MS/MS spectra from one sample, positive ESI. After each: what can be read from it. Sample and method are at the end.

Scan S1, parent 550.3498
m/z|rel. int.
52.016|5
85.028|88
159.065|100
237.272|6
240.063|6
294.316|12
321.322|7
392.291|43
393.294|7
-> A weak lead: PE O-22:2;O, C27H52NO8P, [M+H]+. Eluted at 7.3 min.
Assigned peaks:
- 85.028: C4H5O2+
- 159.065: C7H11O4+
- 240.063: C7H15NO6P+
- 294.316: C20H40N+
- 392.291: C20H43NO4P+

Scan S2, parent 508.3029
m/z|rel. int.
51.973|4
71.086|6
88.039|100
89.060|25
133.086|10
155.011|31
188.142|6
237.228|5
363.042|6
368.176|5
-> C24H47NO8P+; most likely C24H46NO8P as [M+H]+. No structure assigned. Likely class: Glycerophospholipids. Eluted at 7.3 min.
Assigned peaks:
- 71.086: C5H11+
- 88.039: C3H6NO2+
- 89.060: C4H9O2+
- 133.086: C6H13O3+
- 155.011: C3H8O5P+

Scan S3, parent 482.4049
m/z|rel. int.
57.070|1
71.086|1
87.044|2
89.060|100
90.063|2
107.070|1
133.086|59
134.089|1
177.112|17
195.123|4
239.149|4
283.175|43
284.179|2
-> C25H56NO7+; most likely C25H52O7 as [M+NH4]+. No structure assigned. Eluted at 7.4 min.
Ranked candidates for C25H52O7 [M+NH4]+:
- CCCCCCCCCCCCCOCCOCCOCCOCCOCCOCCO 0.27
- CCCCCCCCCCCC(C)OCCOCCOCCOCCOCCOCCO (in silico) 0.08
- none of these 0.65
Assigned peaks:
- 283.175: C12H27O7+

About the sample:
Source: Mus musculus
Instrument: Q Exactive
Preparation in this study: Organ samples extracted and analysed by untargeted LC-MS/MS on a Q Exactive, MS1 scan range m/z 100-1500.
Run details: sex: female; material: brain
Study: ABX 3D Mouse Plates 22-28
Repository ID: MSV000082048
